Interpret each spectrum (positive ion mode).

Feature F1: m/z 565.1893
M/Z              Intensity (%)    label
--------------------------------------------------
140.0682         21.6
205.0482         6.7
323.1102         100.0            C14H20NaO7+
324.1143         13.0
407.0224         6.1              C15H12NaO12+ (loss of C10H22O)
520.7531         7.7
520.9313         7.8
565.1865         23.5             C25H34NaO13+ (precursor)
Call: C25H34NaO13+; most likely C25H34O13 as [M+Na]+. No structure assigned. This scan alone may not settle the call. Elutes at 1.4 min.

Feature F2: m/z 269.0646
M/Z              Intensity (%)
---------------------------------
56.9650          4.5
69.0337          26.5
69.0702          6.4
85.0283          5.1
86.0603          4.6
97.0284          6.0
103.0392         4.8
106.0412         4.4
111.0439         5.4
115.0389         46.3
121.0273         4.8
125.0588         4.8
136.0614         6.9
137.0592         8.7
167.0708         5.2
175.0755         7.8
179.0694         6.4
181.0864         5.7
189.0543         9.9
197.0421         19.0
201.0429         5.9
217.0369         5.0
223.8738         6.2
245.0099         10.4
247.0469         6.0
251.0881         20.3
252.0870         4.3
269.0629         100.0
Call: Small ions: 167.0708 C9H11O3+, 115.0389 C5H7O3+, 111.0439 C6H7O2+, 103.0392 C4H7O3+, 97.0284 C5H5O2+, 86.0603 C4H8NO+, 85.0283 C4H5O2+, 69.0702 C5H9+, 69.0337 C4H5O+. Elutes at 1.4 min.

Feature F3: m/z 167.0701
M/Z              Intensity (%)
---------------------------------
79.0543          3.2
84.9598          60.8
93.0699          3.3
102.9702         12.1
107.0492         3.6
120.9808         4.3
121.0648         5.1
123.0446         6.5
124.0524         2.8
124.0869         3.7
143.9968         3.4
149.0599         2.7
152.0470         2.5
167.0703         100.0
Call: Ion formula C9H11O3+; adduct and structure open. This scan alone may not settle the call. Elutes at 1.4 min.

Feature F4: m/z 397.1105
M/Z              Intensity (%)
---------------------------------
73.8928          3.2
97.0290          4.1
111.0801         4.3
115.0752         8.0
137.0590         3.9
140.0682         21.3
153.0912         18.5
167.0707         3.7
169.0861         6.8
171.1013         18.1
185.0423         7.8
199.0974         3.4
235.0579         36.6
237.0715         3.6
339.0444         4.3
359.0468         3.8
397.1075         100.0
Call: Neutral losses: C6H10O5 to 235.0579. Small ions: 167.0707 C9H11O3+, 115.0752 C6H11O2+, 97.0290 C5H5O2+. Elutes at 1.4 min.

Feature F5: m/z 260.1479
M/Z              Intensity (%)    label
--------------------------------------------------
57.0703          78.0             C4H9+
62.9821          46.2
69.0340          14.9             C4H5O+ (loss of C8H17NO4)
85.0284          21.5             C4H5O2+ (loss of C8H17NO3)
93.0702          16.8             C7H9+ (loss of C5H13NO5)
95.0493          24.4             C6H7O+ (loss of C6H15NO4)
97.0288          21.5             C5H5O2+ (loss of C7H17NO3)
107.0491         21.1             C7H7O+ (loss of C5H15NO4)
111.0440         25.4             C6H7O2+ (loss of C6H15NO3)
121.0643         83.8
127.0392         19.9             C6H7O3+ (loss of C6H15NO2)
137.0593         44.6
139.0392         20.3             C7H7O3+ (loss of C5H15NO2)
149.0598         43.8             C9H9O2+ (loss of C3H13NO3)
151.0390         79.9
163.1119         15.3             C11H15O+ (loss of CH7NO4)
165.0544         45.0             C9H9O3+ (loss of C3H13NO2)
167.0328         29.9
167.0702         19.5             C9H11O3+ (loss of C3H11NO2)
169.0499         100.0
183.0649         42.8             C9H11O4+ (loss of C3H11NO)
205.1229         18.7
211.0601         82.5
213.0066         24.5
219.0139         41.7
229.0701         46.3
241.0434         15.2
243.0862         19.9
Call: Tentative composition C12H22NO5+. This scan alone may not settle the call. Elutes at 1.3 min.

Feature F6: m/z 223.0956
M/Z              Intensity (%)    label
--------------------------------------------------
56.9652          7.9
58.0656          25.9
60.0811          9.6
79.0545          12.1             C6H7+ (loss of C6H8O4)
91.0543          15.1             C7H7+ (loss of C5H8O4)
93.0699          28.9             C7H9+ (loss of C5H6O4)
97.0284          8.2              C5H5O2+ (loss of C7H10O2)
107.0856         8.3              C8H11+ (loss of C4H4O4)
117.0698         12.1             C9H9+ (loss of C3H6O4)
119.0491         27.2             C8H7O+ (loss of C4H8O3)
121.0647         29.4
135.0440         26.5             C8H7O2+ (loss of C4H8O2)
145.0647         19.5             C10H9O+ (loss of C2H6O3)
147.0439         7.8              C9H7O2+ (loss of C3H8O2)
149.0597         77.7             C9H9O2+ (loss of C3H6O2)
150.0641         9.3
155.9747         12.6
159.0805         8.6              C11H11O+ (loss of CH2O2 + H2O)
163.0387         15.9             C9H7O3+ (loss of C3H8O)
163.0751         9.1              C10H11O2+ (loss of C2H4O2)
165.0547         44.7             C9H9O3+ (loss of C3H6O)
167.0700         9.8              C9H11O3+ (loss of C3H4O)
177.0909         26.2             C11H13O2+ (loss of CH2O2)
177.9564         8.1
178.1228         21.3
187.0755         15.4             C12H11O2+ (loss of 2 H2O)
205.0856         10.8             C12H13O3+ (loss of H2O)
223.0951         100.0            C12H15O4+ (precursor)
Call: C12H15O4+; most likely C12H14O4 as [M+H]+. No structure assigned. This scan alone may not settle the call. Elutes at 1.6 min.

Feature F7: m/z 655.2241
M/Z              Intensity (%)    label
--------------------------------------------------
140.0684         6.2
205.0470         100.0            C9H10NaO4+
249.0734         6.2              C11H14NaO5+
250.1432         5.9
266.0762         11.4             C11H15NaO6+•
354.3350         6.9
381.1147         11.5             C16H22NaO9+
412.2697         6.2
493.1685         34.2             C22H30NaO11+ (loss of C6H10O5)
588.2903         5.9
592.3724         6.9
655.2209         33.6             C28H40NaO16+ (precursor)
Call: C28H40NaO16+; most likely C28H40O16 as [M+Na]+. No structure assigned. Elutes at 1.4 min.

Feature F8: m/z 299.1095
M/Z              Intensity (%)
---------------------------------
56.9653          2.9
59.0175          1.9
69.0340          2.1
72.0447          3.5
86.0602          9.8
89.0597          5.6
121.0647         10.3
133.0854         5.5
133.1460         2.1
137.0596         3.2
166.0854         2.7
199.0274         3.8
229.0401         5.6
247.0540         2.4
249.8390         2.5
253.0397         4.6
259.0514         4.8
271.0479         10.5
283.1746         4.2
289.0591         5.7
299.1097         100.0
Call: Small ions: 89.0597 C4H9O2+, 86.0602 C4H8NO+, 72.0447 C3H6NO+, 69.0340 C4H5O+. Possible markers: 89.0597 (polyethylene glycol unit). Elutes at 1.4 min.

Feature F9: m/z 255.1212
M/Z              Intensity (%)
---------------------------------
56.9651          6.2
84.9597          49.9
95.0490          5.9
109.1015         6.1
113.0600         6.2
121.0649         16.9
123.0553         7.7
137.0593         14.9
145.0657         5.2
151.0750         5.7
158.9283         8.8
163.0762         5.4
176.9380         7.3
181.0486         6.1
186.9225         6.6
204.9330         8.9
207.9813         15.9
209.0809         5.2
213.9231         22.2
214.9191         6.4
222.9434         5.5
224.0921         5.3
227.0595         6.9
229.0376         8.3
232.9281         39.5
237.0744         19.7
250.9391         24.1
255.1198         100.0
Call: Likely inorganic or metal-containing ion. This scan alone may not settle the call. Elutes at 1.4 min.

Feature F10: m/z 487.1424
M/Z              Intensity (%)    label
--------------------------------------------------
80.0779          4.1
101.0181         4.7
111.8410         4.2
129.0570         4.1
140.0680         36.2
158.2072         5.9
161.0587         5.0              C10H9O2+
173.0424         6.7              C5H10NaO5+
205.0467         24.3             C9H10NaO4+
287.0729         8.8              C10H16NaO8+
300.2722         4.6
412.1399         5.8
451.1206         29.4
487.1430         100.0            C19H28NaO13+ (precursor)
Call: C19H28NaO13+; most likely C19H28O13 as [M+Na]+. No structure assigned. Another ion of the same compound would help confirm this. Elutes at 1.4 min.

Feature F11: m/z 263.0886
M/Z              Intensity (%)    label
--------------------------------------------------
56.9653          0.9
79.0543          0.8              C6H7+ (loss of C6H9NaO5)
85.0284          0.7              C4H5O2+ (loss of C8H11NaO3)
95.0490          1.1              C6H7O+ (loss of C6H9NaO4)
97.0282          0.7              C5H5O2+ (loss of C7H11NaO3)
114.0550         1.0
121.0650         3.5
135.0448         0.8              C8H7O2+ (loss of C4H9NaO3)
137.0595         0.9
147.0795         0.8              C10H11O+ (loss of C2H5NaO4)
149.0597         2.6              C9H9O2+ (loss of C3H7NaO3)
153.0546         1.1              C8H9O3+ (loss of C4H7NaO2)
167.0702         3.2              C9H11O3+ (loss of C3H5NaO2)
177.0544         2.4              C10H9O3+ (loss of C2H7NaO2)
181.0857         0.9              C10H13O3+ (loss of C2H3NaO2)
190.0494         1.1
195.0650         2.5              C10H11O4+ (loss of C2H5NaO)
199.0954         0.8              C10H15O4+ (loss of C2HNaO)
203.0699         0.7              C12H11O3+ (loss of H5NaO2)
209.0808         3.3              C11H13O4+ (loss of CH3NaO)
227.0914         8.9              C11H15O5+ (loss of CHNa)
228.0948         1.1
232.0606         15.7
241.0388         5.9
245.0780         6.3              C12H14NaO4+ (loss of H2O)
246.0781         2.4
259.0487         4.6
263.0886         100.0            C12H16NaO5+ (precursor)
Call: Tentative composition C12H16NaO5+. Another ion of the same compound would help confirm this. Elutes at 1.6 min.

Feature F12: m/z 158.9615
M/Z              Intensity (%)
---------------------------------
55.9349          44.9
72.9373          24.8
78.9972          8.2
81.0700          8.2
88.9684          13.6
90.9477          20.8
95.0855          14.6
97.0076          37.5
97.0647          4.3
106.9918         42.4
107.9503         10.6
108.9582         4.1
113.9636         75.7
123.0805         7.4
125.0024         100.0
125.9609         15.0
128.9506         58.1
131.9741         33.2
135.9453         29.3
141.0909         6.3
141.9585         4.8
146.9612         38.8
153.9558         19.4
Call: Likely inorganic or metal-containing ion. Elutes at 1.4 min.

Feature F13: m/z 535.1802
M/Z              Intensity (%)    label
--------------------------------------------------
87.9168          3.8
140.0682         18.9
151.0390         7.7              C8H7O3+
205.0472         9.4              C9H10NaO4+
219.0625         32.4             C10H12NaO4+
220.0667         7.6
291.0822         5.8
299.0615         4.7              C9H15O11+
373.1249         7.9              C18H22NaO7+ (loss of C6H10O5)
377.3398         4.5
448.4958         5.1
535.1783         100.0            C24H32NaO12+ (precursor)
Call: C24H32NaO12+; most likely C24H32O12 as [M+Na]+. No structure assigned. This scan alone may not settle the call. Elutes at 1.4 min.

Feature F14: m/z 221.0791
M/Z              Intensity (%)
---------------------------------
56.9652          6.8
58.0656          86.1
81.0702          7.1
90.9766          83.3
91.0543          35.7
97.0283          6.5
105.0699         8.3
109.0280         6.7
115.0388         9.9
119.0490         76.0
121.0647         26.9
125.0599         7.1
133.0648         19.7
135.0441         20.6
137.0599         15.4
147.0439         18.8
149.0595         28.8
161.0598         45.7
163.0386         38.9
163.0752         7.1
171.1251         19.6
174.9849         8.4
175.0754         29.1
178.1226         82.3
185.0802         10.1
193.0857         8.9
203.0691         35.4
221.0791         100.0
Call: Tentative composition C10H14NaO4+. Another ion of the same compound would help confirm this. Elutes at 1.4 min.

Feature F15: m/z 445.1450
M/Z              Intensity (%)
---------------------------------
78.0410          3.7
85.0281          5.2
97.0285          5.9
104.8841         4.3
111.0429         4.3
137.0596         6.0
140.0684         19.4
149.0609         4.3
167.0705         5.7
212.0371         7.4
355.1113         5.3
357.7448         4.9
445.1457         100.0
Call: Small ions: 97.0285 C5H5O2+, 85.0281 C4H5O2+. Elutes at 1.5 min.

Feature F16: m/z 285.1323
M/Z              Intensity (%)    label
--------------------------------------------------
121.0647         16.5
149.0598         40.6             C9H9O2+ (loss of C5H12O4)
161.0597         6.8
166.0627         6.8
167.0703         100.0            C9H11O3+ (loss of C5H10O3)
168.0738         7.2
181.0859         63.0             C10H13O3+ (loss of C4H8O3)
182.0892         9.9
191.0705         6.1              C11H11O3+ (loss of C3H10O3)
211.0965         45.7             C11H15O4+ (loss of C3H6O2)
212.0318         39.7
212.0996         7.2
254.0420         23.4
285.1300         12.2             C14H21O6+ (precursor)
Call: C14H21O6+; most likely C14H20O6 as [M+H]+. No structure assigned. Elutes at 1.4 min.

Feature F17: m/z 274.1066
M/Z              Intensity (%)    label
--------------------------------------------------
151.0389         85.0             C8H7O3+ (loss of C7H9NO)
152.0422         7.9
179.0702         100.0            C10H11O3+ (loss of C5H5NO)
180.0735         12.2
274.1068         68.3             C15H16NO4+ (precursor)
Call: Tentative composition C15H16NO4+. Another ion of the same compound would help confirm this. Elutes at 1.5 min.

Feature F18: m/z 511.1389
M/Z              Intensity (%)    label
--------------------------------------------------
69.9389          2.1
73.9434          1.8
80.1074          1.9
97.0284          2.5              C5H5O2+
121.0646         3.8
137.0593         3.8
139.0387         2.2              C7H7O3+
140.0679         8.3
153.0903         4.1              C9H13O2+
171.1013         9.9              C9H15O3+
182.8793         2.5
267.0837         18.8             C11H16NaO6+
365.0838         11.8             C15H18NaO9+ (loss of C6H10O4)
511.1418         100.0            C21H28NaO13+ (precursor)
Call: Tentative composition C21H28NaO13+. This scan alone may not settle the call. Elutes at 1.5 min.

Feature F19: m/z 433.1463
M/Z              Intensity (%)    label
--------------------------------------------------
85.0280          0.6              C4H5O2+
97.0280          2.8              C5H5O2+
113.0594         2.7              C6H9O2+
121.0645         0.6
137.0594         3.5
140.0677         2.6
149.0593         0.8              C9H9O2+
155.0695         0.6              C8H11O3+
175.0366         10.3             C8H8NaO3+
175.0737         0.6              C9H12NaO2+
177.0550         0.9              C10H9O3+
181.0485         0.7              C9H9O4+
201.0903         0.9              C13H13O2+
237.0721         0.9              C10H14NaO5+ (loss of C10H12O4)
268.1557         0.6
273.1103         0.7              C14H18NaO4+ (loss of C6H8O5)
298.8560         0.6
309.2067         0.6
325.3026         0.6
349.7750         0.6
433.1461         100.0            C20H26NaO9+ (precursor)
Call: Tentative composition C20H26NaO9+. Elutes at 1.4 min.

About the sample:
Species: Mus musculus
MS platform: Q Exactive
Study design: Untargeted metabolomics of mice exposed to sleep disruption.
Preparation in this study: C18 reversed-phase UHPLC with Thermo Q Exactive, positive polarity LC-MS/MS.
Strain: C57BL/6N
Treatment: sleep disruption (group not specified)
Method: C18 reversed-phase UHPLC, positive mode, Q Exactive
Project: ONR MouseStudy
